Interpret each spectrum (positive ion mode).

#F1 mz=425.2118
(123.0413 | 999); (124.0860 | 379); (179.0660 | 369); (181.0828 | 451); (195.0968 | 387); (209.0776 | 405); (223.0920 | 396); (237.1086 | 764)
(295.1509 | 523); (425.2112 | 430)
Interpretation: C20H34NaO8+; most likely C20H34O8 as [M+Na]+. No structure assigned. This scan alone may not settle the call. Eluted at 12.1 min.
Peak assignments: 181.0828 C8H14NaO3+ | 295.1509 C14H24NaO5+ | 425.2112 precursor

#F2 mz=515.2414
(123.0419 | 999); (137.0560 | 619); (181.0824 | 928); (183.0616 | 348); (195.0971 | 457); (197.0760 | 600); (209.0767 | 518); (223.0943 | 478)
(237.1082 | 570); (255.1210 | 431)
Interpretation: Best ion formula, uncertain: C21H35N6O9+. The call may need more than this one scan. Eluted at 12.2 min.
Peak assignments: 195.0971 C6H15N2O5+

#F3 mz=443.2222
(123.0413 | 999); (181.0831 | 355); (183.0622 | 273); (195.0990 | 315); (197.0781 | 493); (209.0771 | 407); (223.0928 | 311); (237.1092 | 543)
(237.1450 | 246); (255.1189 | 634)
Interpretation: Best ion formula, uncertain: C20H36NaO9+. This scan alone may not settle the call. Eluted at 12.3 min.
Peak assignments: 181.0831 C8H14NaO3+ | 183.0622 C7H12NaO4+ | 195.0990 C9H16NaO3+ | 223.0928 C10H16NaO4+ | 237.1450 C12H22NaO3+ | 255.1189 C11H20NaO5+

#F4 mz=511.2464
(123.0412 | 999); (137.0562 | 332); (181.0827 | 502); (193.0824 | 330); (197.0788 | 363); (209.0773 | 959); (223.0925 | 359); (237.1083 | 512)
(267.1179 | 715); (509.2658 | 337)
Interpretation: Best ion formula, uncertain: C22H35N6O8+. The call may need more than this one scan. Eluted at 12.3 min.

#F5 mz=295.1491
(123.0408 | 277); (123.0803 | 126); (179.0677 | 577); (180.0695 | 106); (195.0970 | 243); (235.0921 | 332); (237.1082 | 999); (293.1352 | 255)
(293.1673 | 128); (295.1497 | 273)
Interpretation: Best ion formula, uncertain: C14H24NaO5+. Eluted at 12.4 min.
Peak assignments: 179.0677 C8H12NaO3+ | 295.1497 precursor
Possible structures for C14H24O5 [M+Na]+ (probability): 1,2-bis[(4S)-2,2-dimethyl-1,3-dioxolan-4-yl]but-3-en-2-ol, C=CC(O)(CC1COC(C)(C)O1)C1COC(C)(C)O1, p=16% | not listed, p=84%

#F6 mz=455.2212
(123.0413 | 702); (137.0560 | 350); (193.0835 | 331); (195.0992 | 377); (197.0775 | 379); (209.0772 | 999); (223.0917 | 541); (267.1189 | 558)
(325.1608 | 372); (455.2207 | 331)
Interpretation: C21H36NaO9+; most likely C21H36O9 as [M+Na]+. No structure assigned. Eluted at 12.4 min.
Peak assignments: 193.0835 C9H14NaO3+ | 195.0992 C9H16NaO3+ | 267.1189 C12H20NaO5+ | 325.1608 C15H26NaO6+

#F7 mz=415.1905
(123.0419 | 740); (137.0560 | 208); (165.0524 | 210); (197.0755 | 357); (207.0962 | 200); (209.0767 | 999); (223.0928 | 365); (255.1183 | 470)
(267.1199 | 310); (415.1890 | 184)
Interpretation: Best ion formula, uncertain: C18H32NaO9+. This ion alone may not settle the call. Eluted at 12.4 min.

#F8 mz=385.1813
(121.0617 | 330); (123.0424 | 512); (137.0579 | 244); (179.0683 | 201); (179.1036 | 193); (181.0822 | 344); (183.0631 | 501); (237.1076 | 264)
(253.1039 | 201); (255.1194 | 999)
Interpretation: Best ion formula, uncertain: C17H30NaO8+. Eluted at 12.5 min.
Peak assignments: 121.0617 C6H10NaO+ | 179.0683 C8H12NaO3+ | 179.1036 C9H16NaO2+ | 181.0822 C8H14NaO3+ | 183.0631 C7H12NaO4+ | 253.1039 C11H18NaO5+ | 255.1194 C11H20NaO5+

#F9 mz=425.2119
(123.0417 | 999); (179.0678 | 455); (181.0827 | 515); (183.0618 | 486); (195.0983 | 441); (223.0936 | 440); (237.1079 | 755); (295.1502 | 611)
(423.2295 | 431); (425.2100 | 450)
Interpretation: C20H34NaO8+; most likely C20H34O8 as [M+Na]+. No structure assigned. Eluted at 12.6 min.
Peak assignments: 179.0678 C8H12NaO3+ | 181.0827 C8H14NaO3+ | 183.0618 C7H12NaO4+ | 195.0983 C9H16NaO3+ | 223.0936 C10H16NaO4+ | 295.1502 C14H24NaO5+

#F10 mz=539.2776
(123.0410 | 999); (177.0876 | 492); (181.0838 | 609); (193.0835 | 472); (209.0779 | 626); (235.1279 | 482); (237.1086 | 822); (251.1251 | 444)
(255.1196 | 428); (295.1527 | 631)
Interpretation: Formula candidates: C27H43N2O7S+ (score 0.14, explains 95%). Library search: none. Eluted at 12.6 min.

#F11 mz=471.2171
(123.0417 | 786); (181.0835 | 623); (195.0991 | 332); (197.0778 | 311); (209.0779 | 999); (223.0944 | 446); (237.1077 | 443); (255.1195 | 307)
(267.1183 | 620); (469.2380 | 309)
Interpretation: No formula scored well. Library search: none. Eluted at 12.7 min.

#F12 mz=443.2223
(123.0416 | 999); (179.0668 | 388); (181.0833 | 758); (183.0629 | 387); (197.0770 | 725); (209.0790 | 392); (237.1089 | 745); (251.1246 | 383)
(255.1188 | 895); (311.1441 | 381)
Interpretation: Best ion formula, uncertain: C20H36NaO9+. This scan alone may not settle the call. Eluted at 12.7 min.
Peak assignments: 179.0668 C8H12NaO3+ | 181.0833 C8H14NaO3+ | 183.0629 C7H12NaO4+ | 251.1246 C12H20NaO4+ | 255.1188 C11H20NaO5+ | 311.1441 C14H24NaO6+

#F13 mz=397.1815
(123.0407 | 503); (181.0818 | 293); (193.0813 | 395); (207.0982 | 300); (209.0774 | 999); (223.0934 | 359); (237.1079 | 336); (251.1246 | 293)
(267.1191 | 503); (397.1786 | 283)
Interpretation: C18H30NaO8+; most likely C18H30O8 as [M+Na]+. No structure assigned. This scan alone may not settle the call. Eluted at 12.7 min.
Peak assignments: 207.0982 C10H16NaO3+ | 223.0934 C10H16NaO4+ | 251.1246 C12H20NaO4+ | 267.1191 C12H20NaO5+

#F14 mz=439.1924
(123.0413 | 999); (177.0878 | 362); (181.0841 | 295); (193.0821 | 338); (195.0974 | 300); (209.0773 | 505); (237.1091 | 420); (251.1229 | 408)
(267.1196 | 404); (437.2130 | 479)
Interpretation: No formula scored well. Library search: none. Eluted at 12.8 min.

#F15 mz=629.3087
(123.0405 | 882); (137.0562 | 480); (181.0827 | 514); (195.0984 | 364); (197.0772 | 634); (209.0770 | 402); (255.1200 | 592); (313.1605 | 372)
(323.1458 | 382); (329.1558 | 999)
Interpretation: Formula candidates: C36H46NaO8+ (score 0.13, explains 96%). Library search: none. Eluted at 12.8 min.

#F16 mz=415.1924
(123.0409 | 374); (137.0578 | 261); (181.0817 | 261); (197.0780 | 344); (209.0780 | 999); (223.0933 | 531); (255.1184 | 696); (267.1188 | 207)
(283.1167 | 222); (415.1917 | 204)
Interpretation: Best ion formula, uncertain: C18H32NaO9+. This ion alone may not settle the call. Eluted at 12.8 min.
Peak assignments: 223.0933 C10H16NaO4+ | 255.1184 C11H20NaO5+ | 267.1188 C12H20NaO5+ | 283.1167 C12H20NaO6+ | 415.1917 precursor

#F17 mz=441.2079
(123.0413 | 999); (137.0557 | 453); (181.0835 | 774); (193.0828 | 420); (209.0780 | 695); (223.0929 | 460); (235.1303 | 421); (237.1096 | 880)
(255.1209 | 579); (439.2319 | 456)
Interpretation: Best ion formula, uncertain: C20H34NaO9+. This scan alone may not settle the call. Eluted at 12.9 min.
Peak assignments: 181.0835 C8H14NaO3+ | 193.0828 C9H14NaO3+ | 223.0929 C10H16NaO4+ | 235.1303 C12H20NaO3+

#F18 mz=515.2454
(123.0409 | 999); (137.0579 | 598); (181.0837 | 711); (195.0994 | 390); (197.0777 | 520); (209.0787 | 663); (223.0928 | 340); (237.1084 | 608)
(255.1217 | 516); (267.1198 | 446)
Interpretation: Best ion formula, uncertain: C21H35N6O9+. The call may need more than this one scan. Eluted at 12.9 min.

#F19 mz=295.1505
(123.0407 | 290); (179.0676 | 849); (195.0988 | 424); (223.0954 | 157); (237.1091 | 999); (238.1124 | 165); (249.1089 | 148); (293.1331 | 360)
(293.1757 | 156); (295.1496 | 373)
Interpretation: Best ion formula, uncertain: C14H24NaO5+. Eluted at 12.9 min.
Peak assignments: 179.0676 C8H12NaO3+ | 195.0988 C9H16NaO3+ | 249.1089 C12H18NaO4+ | 295.1496 precursor
Possible structures for C14H24O5 [M+Na]+ (probability): 1,2-bis[(4S)-2,2-dimethyl-1,3-dioxolan-4-yl]but-3-en-2-ol, C=CC(O)(CC1COC(C)(C)O1)C1COC(C)(C)O1, p=16% | not listed, p=84%

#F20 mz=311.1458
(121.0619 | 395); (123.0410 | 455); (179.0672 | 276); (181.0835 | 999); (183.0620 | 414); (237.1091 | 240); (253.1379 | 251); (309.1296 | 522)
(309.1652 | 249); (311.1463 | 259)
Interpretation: Best ion formula, uncertain: C14H24NaO6+. The call may need more than this one scan. Eluted at 12.9 min.
Peak assignments: 121.0619 C6H10NaO+ | 179.0672 C8H12NaO3+ | 181.0835 C8H14NaO3+ | 183.0620 C7H12NaO4+ | 311.1463 precursor

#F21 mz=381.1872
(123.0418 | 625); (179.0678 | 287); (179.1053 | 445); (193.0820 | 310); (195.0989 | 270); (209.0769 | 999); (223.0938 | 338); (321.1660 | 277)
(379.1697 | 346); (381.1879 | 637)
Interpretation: C18H30NaO7+; most likely C18H30O7 as [M+Na]+. No structure assigned. This scan alone may not settle the call. Eluted at 12.9 min.
Peak assignments: 179.0678 C8H12NaO3+ | 195.0989 C9H16NaO3+ | 223.0938 C10H16NaO4+ | 321.1660 C16H26NaO5+ | 381.1879 precursor

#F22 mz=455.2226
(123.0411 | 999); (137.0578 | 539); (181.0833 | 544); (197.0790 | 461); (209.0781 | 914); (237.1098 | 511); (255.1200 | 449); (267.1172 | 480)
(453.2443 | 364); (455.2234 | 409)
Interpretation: C21H36NaO9+; most likely C21H36O9 as [M+Na]+. No structure assigned. This scan alone may not settle the call. Eluted at 13.0 min.
Peak assignments: 181.0833 C8H14NaO3+ | 255.1200 C11H20NaO5+ | 455.2234 precursor

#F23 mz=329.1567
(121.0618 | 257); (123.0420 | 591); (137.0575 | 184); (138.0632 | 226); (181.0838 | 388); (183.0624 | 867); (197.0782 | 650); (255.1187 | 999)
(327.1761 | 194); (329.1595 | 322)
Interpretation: C14H26NaO7+; most likely C14H26O7 as [M+Na]+. No structure assigned. This scan alone may not settle the call. Eluted at 13.0 min.
Peak assignments: 121.0618 C6H10NaO+ | 181.0838 C8H14NaO3+ | 183.0624 C7H12NaO4+ | 255.1187 C11H20NaO5+ | 329.1595 precursor

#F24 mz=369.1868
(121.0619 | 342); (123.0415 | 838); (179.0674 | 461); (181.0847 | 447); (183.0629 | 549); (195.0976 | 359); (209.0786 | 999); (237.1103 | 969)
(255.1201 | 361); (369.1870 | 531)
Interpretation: C17H30NaO7+; most likely C17H30O7 as [M+Na]+. No structure assigned. This scan alone may not settle the call. Eluted at 13.0 min.
Peak assignments: 121.0619 C6H10NaO+ | 179.0674 C8H12NaO3+ | 183.0629 C7H12NaO4+ | 255.1201 C11H20NaO5+ | 369.1870 precursor

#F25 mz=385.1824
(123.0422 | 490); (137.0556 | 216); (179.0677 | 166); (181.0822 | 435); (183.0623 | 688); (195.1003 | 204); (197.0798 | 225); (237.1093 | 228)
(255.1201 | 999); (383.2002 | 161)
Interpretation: Best ion formula, uncertain: C17H30NaO8+. Eluted at 13.0 min.
Peak assignments: 179.0677 C8H12NaO3+ | 181.0822 C8H14NaO3+ | 183.0623 C7H12NaO4+ | 255.1201 C11H20NaO5+

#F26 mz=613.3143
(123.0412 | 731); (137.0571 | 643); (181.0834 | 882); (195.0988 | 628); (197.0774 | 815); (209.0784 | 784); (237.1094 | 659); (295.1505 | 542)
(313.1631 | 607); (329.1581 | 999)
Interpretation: Formula candidates: C36H46NaO7+ (score 0.08, explains 100%). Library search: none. Eluted at 13.1 min.

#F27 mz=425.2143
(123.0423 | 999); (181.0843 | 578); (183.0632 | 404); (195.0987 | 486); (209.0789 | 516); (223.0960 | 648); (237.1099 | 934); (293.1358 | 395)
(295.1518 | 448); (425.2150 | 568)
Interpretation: C20H34NaO8+; most likely C20H34O8 as [M+Na]+. No structure assigned. This scan alone may not settle the call. Eluted at 13.1 min.
Peak assignments: 181.0843 C8H14NaO3+ | 183.0632 C7H12NaO4+ | 195.0987 C9H16NaO3+ | 293.1358 C14H22NaO5+ | 425.2150 precursor

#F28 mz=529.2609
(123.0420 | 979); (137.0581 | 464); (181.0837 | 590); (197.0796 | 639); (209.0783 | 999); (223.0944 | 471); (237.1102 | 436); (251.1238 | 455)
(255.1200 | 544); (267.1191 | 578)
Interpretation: Formula candidates: C24H42NaO11+ (score 0.11, explains 95%). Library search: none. Eluted at 13.1 min.

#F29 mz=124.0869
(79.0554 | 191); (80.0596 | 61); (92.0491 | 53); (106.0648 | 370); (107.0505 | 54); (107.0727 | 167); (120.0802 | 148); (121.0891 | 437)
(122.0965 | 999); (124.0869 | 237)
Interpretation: Best ion formula, uncertain: C6H10N3+. This scan alone may not settle the call. Some main peaks are unassigned, so the spectrum may be mixed. Eluted at 13.2 min.

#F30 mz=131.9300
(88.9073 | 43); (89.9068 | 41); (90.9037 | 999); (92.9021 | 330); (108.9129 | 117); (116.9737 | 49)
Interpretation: Likely inorganic or metal-containing ion. Eluted at 13.2 min.

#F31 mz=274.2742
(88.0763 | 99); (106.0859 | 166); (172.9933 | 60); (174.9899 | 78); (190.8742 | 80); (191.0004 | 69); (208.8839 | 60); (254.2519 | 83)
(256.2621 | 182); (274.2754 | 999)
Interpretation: Best ion formula, uncertain: C16H36NO2+. Eluted at 13.2 min.

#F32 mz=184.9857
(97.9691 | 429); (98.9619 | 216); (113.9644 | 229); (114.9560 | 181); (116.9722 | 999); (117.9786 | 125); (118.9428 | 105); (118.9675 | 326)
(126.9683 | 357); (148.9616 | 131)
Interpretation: Likely inorganic or metal-containing ion. Eluted at 13.2 min.

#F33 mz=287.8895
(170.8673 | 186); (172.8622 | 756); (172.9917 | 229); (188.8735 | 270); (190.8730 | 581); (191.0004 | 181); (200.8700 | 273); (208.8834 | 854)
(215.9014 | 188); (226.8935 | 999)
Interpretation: Likely inorganic or metal-containing ion. Eluted at 13.4 min.

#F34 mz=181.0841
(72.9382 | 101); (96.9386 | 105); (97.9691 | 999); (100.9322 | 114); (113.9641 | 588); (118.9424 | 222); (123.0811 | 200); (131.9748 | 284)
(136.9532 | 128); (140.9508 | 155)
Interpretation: Likely inorganic or metal-containing ion. Eluted at 13.4 min.

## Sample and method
Organism or sample type: Homo sapiens
Mass spectrometer: maXis
Study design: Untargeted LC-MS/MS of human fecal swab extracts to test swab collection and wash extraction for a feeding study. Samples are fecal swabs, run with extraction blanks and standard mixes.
Material: feces (swab extract)
Method: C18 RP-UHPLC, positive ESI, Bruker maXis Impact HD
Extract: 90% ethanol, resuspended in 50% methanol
Project: feeding study
Accession: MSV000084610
